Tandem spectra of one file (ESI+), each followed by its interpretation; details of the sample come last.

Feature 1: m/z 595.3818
86.0963;140 (C5H12N+),
98.0597;48 (C5H8NO+),
110.0712;36,
120.0808;153 (C8H10N+),
130.0653;91 (C9H8N+),
136.0759;31,
155.0815;77 (C7H11N2O2+),
159.0918;144 (C10H11N2+),
169.1336;979 (C9H17N2O+),
170.0598;32,
183.1493;222 (C10H19N2O+),
189.1233;71 (C8H17N2O3+),
191.1178;52 (C11H15N2O+),
197.1285;910 (C10H17N2O2+),
211.1441;155 (C11H19N2O2+),
223.1082;32,
254.1508;49 (C12H20N3O3+),
272.1764;57 (C16H22N3O+),
285.0880;72,
286.1767;999 (C13H24N3O4+),
296.1255;37,
302.1137;104 (C15H16N3O4+),
310.2129;283 (C16H28N3O3+),
323.2085;31,
328.1309;34,
373.1513;75,
385.2451;76 (C18H33N4O5+),
399.2604;152 (C19H35N4O5+ loss of C10H16N2O2),
407.2656;32,
464.2861;80 (C23H38N5O5+ loss of C6H13NO2),
482.2969;129 (C23H40N5O6+ loss of C6H11NO),
595.3813;152 (C29H51N6O7+ precursor)
Best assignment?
Likely formula C29H50N6O7 ([M+H]+, ion C29H51N6O7+). Estimated probability 0.80. RT = 264 s.
Structure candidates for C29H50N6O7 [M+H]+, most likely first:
  CCC(C)C(NC(=O)C(NC(=O)C1CCCN1)C(C)C)C(=O)NC(C(=O)NC(C)C(=O)N1CCCC1C(=O)O)C(C)C (in silico) (0.11)
  not listed (0.89)

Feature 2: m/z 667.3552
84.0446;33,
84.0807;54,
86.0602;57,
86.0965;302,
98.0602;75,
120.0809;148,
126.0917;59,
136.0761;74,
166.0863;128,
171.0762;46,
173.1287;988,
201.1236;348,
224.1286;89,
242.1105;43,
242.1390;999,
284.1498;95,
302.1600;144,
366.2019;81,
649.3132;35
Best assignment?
Fragments with one fitting formula: 173.1287 C8H17N2O2+, 136.0761 C8H10NO+, 126.0917 C7H12NO+, 120.0809 C8H10N+, 98.0602 C5H8NO+, 86.0965 C5H12N+, 86.0602 C4H8NO+, 84.0807 C5H10N+. No formula scored well. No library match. RT = 264 s

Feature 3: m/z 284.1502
69.0698;230 (C5H9+),
70.0652;35,
71.0491;34,
72.0809;45 (C4H10N+),
83.0603;34,
86.0964;999 (C5H12N+ loss of C9H10O5),
98.0600;64 (C5H8NO+ loss of C9H14O4),
99.0441;227 (C5H7O2+ loss of C9H15NO3),
110.0714;543,
126.0915;224 (C7H12NO+ loss of C7H10O4),
130.0654;78 (C9H8N+ loss of C5H14O5),
138.0916;79 (C8H12NO+ loss of C6H10O4),
144.1022;75 (C7H14NO2+ loss of C7H8O3),
159.0920;106,
170.0607;43 (C11H8NO+ loss of C3H14O4),
178.1231;61 (C11H16NO+ loss of C3H6O4),
224.1218;46
What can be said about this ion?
The ion is C14H22NO5+. A better scan would help confirm this. Estimated probability 0.91. RT = 264 s

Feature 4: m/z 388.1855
68.0497;53 (C4H6N+),
68.1012;53,
70.0651;451 (C4H8N+),
72.0807;257 (C4H10N+),
86.0598;65 (C4H8NO+),
86.0964;352 (C5H12N+),
89.0596;149,
91.0541;66 (C7H7+),
110.0714;84 (C5H8N3+),
120.0808;240 (C8H10N+),
122.0710;71 (C6H8N3+),
123.0789;69,
124.0870;87 (C6H10N3+),
128.0319;213 (C3H7NNaO3+),
130.0655;64 (C9H8N+),
166.0868;59 (C9H12NO2+),
183.0925;57 (C12H11N2+),
185.1026;73,
188.0688;471 (C9H11NNaO2+),
190.0849;62 (C9H13NNaO2+ loss of C9H14N2O3),
195.1102;104 (C8H16N2NaO2+ loss of C10H11NO3),
211.1057;115 (C8H16N2NaO3+ loss of C10H11NO2),
241.1168;999 (C9H18N2NaO4+ loss of C9H9NO),
309.9806;58,
312.8599;64,
358.1791;62,
388.1876;402 (C18H27N3NaO5+ precursor)
Which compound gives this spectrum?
[M+Na]+ of C18H27N3O5; a weak lead is Ser-Leu-Phe, CC(C)CC(NC(=O)C(N)CO)C(=O)NC(Cc1ccccc1)C(=O)O or something close to it. Likely class: Polypeptides. This ion alone may not settle the call. Estimated probability 0.52. RT = 265 s

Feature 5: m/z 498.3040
70.0652;156 (C4H8N+),
72.0808;63 (C4H10N+),
86.0965;170 (C5H12N+),
120.0809;34,
157.1087;42 (C6H13N4O+),
183.1494;82 (C10H19N2O+),
212.1033;44 (C9H14N3O3+),
213.0876;62,
225.1714;30,
237.0988;54 (C10H13N4O3+),
242.1978;74 (C11H24N5O+),
255.1092;820 (C10H15N4O4+),
269.2093;56 (C12H25N6O+),
270.1925;54 (C12H24N5O2+),
272.1360;999 (C10H18N5O4+),
355.2814;142 (C17H35N6O2+ loss of C5H5NO4),
357.2247;206 (C15H29N6O4+ loss of C7H11NO2),
368.1928;38,
383.2771;67 (C18H35N6O3+ loss of C4H5NO3),
384.2361;282 (C16H30N7O4+ loss of C6H10O2),
385.2201;255 (C16H29N6O5+ loss of C6H11NO),
470.3078;290 (C21H40N7O5+ loss of CO),
498.3036;314 (C22H40N7O6+ precursor)
Which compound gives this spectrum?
Tentative composition C22H40N7O6+. Estimated probability 0.75. RT = 266 s

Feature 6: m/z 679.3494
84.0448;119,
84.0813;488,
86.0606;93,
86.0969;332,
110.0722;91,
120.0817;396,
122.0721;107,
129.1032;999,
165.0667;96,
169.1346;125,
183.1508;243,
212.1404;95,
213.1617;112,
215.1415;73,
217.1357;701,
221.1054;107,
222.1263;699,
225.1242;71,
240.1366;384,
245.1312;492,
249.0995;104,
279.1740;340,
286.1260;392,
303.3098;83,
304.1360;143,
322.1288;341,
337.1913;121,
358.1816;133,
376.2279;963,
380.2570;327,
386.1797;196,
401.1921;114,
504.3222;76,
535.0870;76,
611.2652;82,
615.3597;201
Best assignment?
Fragments with one fitting formula: 86.0969 C5H12N+, 86.0606 C4H8NO+, 84.0813 C5H10N+, 84.0448 C4H6NO+. No formula scored well. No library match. RT = 266 s

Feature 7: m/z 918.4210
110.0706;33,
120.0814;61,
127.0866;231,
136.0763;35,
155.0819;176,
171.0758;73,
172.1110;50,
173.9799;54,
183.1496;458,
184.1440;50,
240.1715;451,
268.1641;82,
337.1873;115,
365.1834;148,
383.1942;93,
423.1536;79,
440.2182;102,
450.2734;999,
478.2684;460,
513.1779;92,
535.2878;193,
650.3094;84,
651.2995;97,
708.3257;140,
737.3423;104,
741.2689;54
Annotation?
Fragments with one fitting formula: 155.0819 C7H11N2O2+, 127.0866 C6H11N2O+, 120.0814 C8H10N+. No formula scored well. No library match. RT = 266 s

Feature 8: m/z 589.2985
86.0964;456 (C5H12N+),
110.0714;53 (C5H8N3+),
127.0866;103 (C6H11N2O+),
130.0651;41 (C9H8N+),
132.0807;67 (C9H10N+),
144.0812;87 (C10H10N+),
159.0918;732 (C10H11N2+),
170.0603;50 (C11H8NO+),
183.1132;73 (C9H15N2O2+),
185.1653;41 (C10H21N2O+),
187.0868;67 (C11H11N2O+),
187.1082;43 (C8H15N2O3+),
189.0877;32,
201.1236;196 (C9H17N2O3+),
229.1186;517 (C10H17N2O4+),
245.0924;999 (C13H13N2O3+),
258.1602;113 (C15H20N3O+),
262.1189;625 (C13H16N3O3+),
270.1454;157 (C12H20N3O4+),
272.1038;37,
286.1555;193 (C16H20N3O2+),
288.1565;36,
302.2075;44 (C14H28N3O4+),
328.1870;277 (C15H26N3O5+),
361.1869;94,
401.1827;30,
469.2444;30,
486.2725;64 (C25H36N5O5+ loss of C3H5NO3),
514.2655;57 (C26H36N5O6+ loss of C2H5NO2)
What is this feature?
Likely formula C28H40N6O8 ([M+H]+, ion C28H41N6O8+). Likely class: Polypeptides. Estimated probability 0.76. RT = 267 s.
Structure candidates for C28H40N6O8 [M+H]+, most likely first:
  CC(C)C(N)C(=O)NC(CCCCNC(=O)CCC(=O)O)C(=O)NC(Cc1c[nH]c2ccccc12)C(=O)NCC(=O)O (in silico) (0.08)
  CC(N)C(=O)NC(Cc1c[nH]c2ccccc12)C(=O)NC(C(=O)NC(CC(=O)O)C(=O)NC(C(=O)O)C(C)C)C(C)C (0.04)
  CCC(C)C(NC(=O)C(N)CC(=O)O)C(=O)NC(C(=O)NCC(=O)NC(Cc1c[nH]c2ccccc12)C(=O)O)C(C)C (in silico) (0.03)
  not listed (0.85)

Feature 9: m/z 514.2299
70.0652;202 (C4H8N+),
72.0808;135 (C4H10N+),
86.0965;236 (C5H12N+),
115.0503;93 (C4H7N2O2+),
116.0707;70 (C5H10NO2+),
120.0808;999 (C8H10N+),
143.1181;142 (C7H15N2O+),
157.0609;126 (C6H9N2O3+),
166.0864;104 (C9H12NO2+),
167.0452;68 (C7H7N2O3+),
171.1132;58 (C8H15N2O2+),
171.1492;32,
174.0874;65 (C6H12N3O3+),
183.1496;42 (C10H19N2O+),
184.0719;38,
184.1528;32,
185.0558;158 (C7H9N2O4+),
201.1232;43 (C9H17N2O3+),
202.0823;738 (C7H12N3O4+),
211.1438;49 (C11H19N2O2+),
212.1473;42,
213.1237;72 (C10H17N2O3+),
214.1269;69,
215.1289;35,
234.1240;38,
286.1397;175 (C12H20N3O5+),
304.1292;130 (C15H18N3O4+),
313.1546;318 (C18H21N2O3+),
344.1817;46 (C15H26N3O6+ loss of C10H6N2O),
349.1500;100 (C16H21N4O5+ loss of C9H11NO2)
What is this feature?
Likely formula C25H31N5O7 ([M+H]+, ion C25H32N5O7+). Estimated probability 0.81. RT = 267 s.
Structure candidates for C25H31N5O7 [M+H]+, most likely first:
  NC(=O)CC(NC(=O)C(N)CO)C(=O)NC(Cc1ccccc1)C(=O)NC(Cc1ccccc1)C(=O)O (in silico) (0.10)
  NC(=O)CC(N)C(=O)NC(CO)C(=O)NC(Cc1ccccc1)C(=O)NC(Cc1ccccc1)C(=O)O (in silico) (0.04)
  not listed (0.86)

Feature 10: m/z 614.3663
86.0965;534 (C5H12N+),
87.0554;92 (C3H7N2O+),
110.0714;647 (C5H8N3+),
120.0809;879 (C8H10N+),
136.0759;58 (C8H10NO+),
164.1187;154 (C9H14N3+),
169.0977;97 (C8H13N2O2+),
183.1493;39,
185.0560;42 (C7H9N2O4+),
185.1652;560 (C10H21N2O+),
186.1241;662 (C8H16N3O2+),
189.1237;42 (C8H17N2O3+),
197.0922;56 (C9H13N2O3+),
203.0669;41,
209.1402;999 (C10H17N4O+),
213.1603;424 (C11H21N2O2+),
214.1192;368 (C9H16N3O3+),
231.0617;65,
237.1349;879 (C11H17N4O2+),
268.1663;49 (C13H22N3O3+),
271.1406;43 (C11H19N4O4+),
279.1693;41,
288.1934;40,
298.1768;40,
318.1931;556 (C16H24N5O2+),
327.2032;791 (C15H27N4O4+),
336.2035;382 (C16H26N5O3+),
341.1834;46,
378.1311;76,
384.2248;45 (C17H30N5O5+),
398.2773;217 (C19H36N5O4+),
402.2360;103 (C17H32N5O6+),
426.2718;260 (C20H36N5O5+ loss of C11H12N2O),
449.2877;207 (C22H37N6O4+ loss of C9H11NO2),
483.2890;44,
614.3683;125 (C31H48N7O6+ precursor)
Which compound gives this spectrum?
Tentative composition C31H48N7O6+. Estimated probability 0.68. RT = 268 s.
Structure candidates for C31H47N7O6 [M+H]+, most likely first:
  CCC(C)C(NC(=O)C(NC(=O)C(N)Cc1cnc[nH]1)C(C)C)C(=O)NC(Cc1ccccc1)C(=O)NC(C(=O)O)C(C)C (in silico) (0.11)
  not listed (0.89)

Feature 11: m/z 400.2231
70.0650;318 (C4H8N+),
72.0806;256 (C4H10N+),
84.0806;58 (C5H10N+),
86.0599;172 (C4H8NO+),
86.0963;790 (C5H12N+),
89.0595;99,
96.0443;116 (C5H6NO+),
110.0711;99 (C5H8N3+),
113.0711;50 (C5H9N2O+),
114.0549;75 (C5H8NO2+),
116.0705;190 (C5H10NO2+),
120.0807;96 (C8H10N+),
128.0817;376 (C5H10N3O+),
130.0654;47 (C9H8N+),
132.1021;145 (C6H14NO2+),
140.0688;79 (C5H11NNaO2+),
142.0631;41 (C8H9NNa+),
150.0556;45 (C8H8NO2+),
153.1387;126 (C9H17N2+),
156.0769;502 (C6H10N3O2+),
159.0916;71 (C10H11N2+),
174.0876;157 (C6H12N3O3+),
181.1339;999 (C10H17N2O+),
182.1178;70 (C10H16NO2+),
188.0685;262 (C9H11NNaO2+),
198.0528;96 (C10H9NNaO2+),
209.1291;151 (C11H17N2O2+ loss of C9H14NNaO2),
223.1558;150,
224.1399;89 (C11H18N3O2+ loss of C9H13NaO2),
227.1404;78 (C14H20NaO+ loss of C6H11N3O3),
251.1497;60,
287.1374;280 (C14H20N2NaO3+ loss of C6H11NO),
287.1725;215 (C15H24N2NaO2+ loss of C5H7NO2),
301.1533;365 (C15H22N2NaO3+ loss of C5H9NO),
340.2240;47,
400.2199;174 (C20H31N3NaO4+ precursor)
Best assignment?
[M+Na]+ of C20H31N3O4; a weak lead is Val-Ile-Phe, CCC(C)C(NC(=O)C(N)C(C)C)C(=O)NC(Cc1ccccc1)C(=O)O or something close to it. Likely class: Polypeptides. This ion alone may not settle the call. Estimated probability 0.51. RT = 269 s

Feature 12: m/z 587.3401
84.0442;88 (C4H6NO+),
84.0807;47 (C5H10N+),
86.0599;43 (C4H8NO+),
86.0962;350 (C5H12N+),
98.0599;50 (C5H8NO+),
101.0706;68 (C4H9N2O+),
110.0710;53 (C5H8N3+),
117.1021;81 (C5H13N2O+),
120.0805;54 (C8H10N+),
129.1017;47 (C6H13N2O+),
132.1018;55 (C6H14NO2+),
159.0918;95 (C10H11N2+),
197.1291;125 (C10H17N2O2+),
201.1236;999 (C9H17N2O3+),
211.1080;89 (C10H15N2O3+),
228.1348;376 (C10H18N3O3+),
229.1188;372 (C10H17N2O4+),
231.1139;152 (C13H15N2O2+),
242.1506;588 (C11H20N3O3+),
243.1346;402,
253.1664;203 (C12H21N4O2+),
258.1248;47 (C14H16N3O2+),
260.1612;319 (C11H22N3O4+),
270.1924;67 (C12H24N5O2+),
283.1649;39,
288.2025;47 (C12H26N5O3+),
301.1546;35,
318.1801;45,
328.1886;150 (C17H28O6+•),
342.2046;77,
359.2291;125 (C16H31N4O5+),
394.1794;52,
401.2897;35,
404.1607;69,
422.1734;84,
456.2502;64 (C25H34N3O5+ loss of CH13N3O4)
Which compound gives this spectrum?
Likely formula C26H46N6O9 ([M+H]+, ion C26H47N6O9+). Estimated probability 0.75. RT = 270 s.
Structure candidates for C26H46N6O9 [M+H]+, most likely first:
  CCC(C)C(NC(=O)C(CCC(N)=O)NC(=O)C(NC(=O)C(NC(=O)C(N)CC(=O)O)C(C)CC)C(C)C)C(=O)O (in silico) (0.10)
  not listed (0.90)

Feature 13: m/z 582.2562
85.0395;35,
86.0963;38,
120.0807;999 (C8H10N+),
121.0840;61,
129.0658;76 (C5H9N2O2+),
130.0657;46 (C9H8N+),
132.0807;66 (C9H10N+),
133.0607;92 (C4H9N2O3+),
148.0605;32,
177.1024;243 (C10H13N2O+),
187.0868;91 (C11H11N2O+),
188.0899;33,
205.0974;88 (C11H13N2O2+),
207.1131;49 (C11H15N2O2+),
219.1496;166 (C13H19N2O+),
232.1297;105 (C9H18N3O4+),
246.1243;35,
247.1446;41 (C14H19N2O2+),
260.1398;148 (C14H18N3O2+),
261.1431;131,
274.1201;42,
288.1355;122,
289.1380;154 (C10H19N5O5+•),
295.1296;137 (C14H19N2O5+),
296.1328;118,
307.1452;97 (C19H19N2O2+),
352.1660;236 (C20H22N3O3+),
451.2355;40
What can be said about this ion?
Tentative composition C29H36N5O8+. Estimated probability 0.66. RT = 270 s

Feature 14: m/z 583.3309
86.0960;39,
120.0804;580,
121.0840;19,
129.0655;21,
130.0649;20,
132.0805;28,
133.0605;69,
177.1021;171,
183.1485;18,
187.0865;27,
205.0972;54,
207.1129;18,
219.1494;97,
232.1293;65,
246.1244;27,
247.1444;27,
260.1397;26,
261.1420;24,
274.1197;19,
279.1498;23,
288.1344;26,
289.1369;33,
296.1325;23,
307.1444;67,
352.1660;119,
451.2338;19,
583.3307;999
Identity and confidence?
Fragments with one fitting formula: 120.0804 C8H10N+, 86.0960 C5H12N+. No formula scored well. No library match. RT = 271 s

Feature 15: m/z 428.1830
120.0808;999 (C8H10N+),
166.0864;150 (C9H12NO2+),
191.1180;59 (C11H15N2O+),
217.0974;190 (C12H13N2O2+),
235.1080;167 (C12H15N2O3+ loss of C10H11NO3),
263.1028;120 (C13H15N2O4+ loss of C9H11NO2),
281.1136;71 (C13H17N2O5+ loss of C9H9NO)
Annotation?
[M+H]+ of C22H25N3O6; a weak lead is Phe-Asp-Phe, NC(Cc1ccccc1)C(=O)NC(CC(=O)O)C(=O)NC(Cc1ccccc1)C(=O)O or something close to it. Estimated probability 0.66. RT = 272 s.
Structure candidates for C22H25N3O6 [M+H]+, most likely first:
  Phe-Asp-Phe, NC(Cc1ccccc1)C(=O)NC(CC(=O)O)C(=O)NC(Cc1ccccc1)C(=O)O (0.66)
  not listed (0.34)

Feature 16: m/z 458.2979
70.0651;48 (C4H8N+),
72.0807;206 (C4H10N+),
86.0963;999 (C5H12N+),
87.0997;33,
89.0596;122,
110.0712;39,
127.0866;34,
132.1019;48 (C6H14NO2+),
133.0860;50,
143.1180;42 (C7H15N2O+),
152.0819;45 (C7H10N3O+),
180.0771;47 (C8H10N3O2+),
187.1078;727 (C8H15N2O3+),
199.1805;96 (C11H23N2O+),
200.1395;131 (C9H18N3O2+),
201.1427;91,
215.1029;229 (C9H15N2O4+),
233.1503;82 (C10H21N2O4+),
245.1863;292 (C12H25N2O3+)
What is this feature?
Tentative composition C21H40N5O6+. Estimated probability 0.81. RT = 273 s

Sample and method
Species: Burkholderia
Mass spectrometer: Orbitrap ID-X
Genotype: empty vector control
Method: Orbitrap ID-X LC-MS/MS
Extract: XAD resin
Dataset: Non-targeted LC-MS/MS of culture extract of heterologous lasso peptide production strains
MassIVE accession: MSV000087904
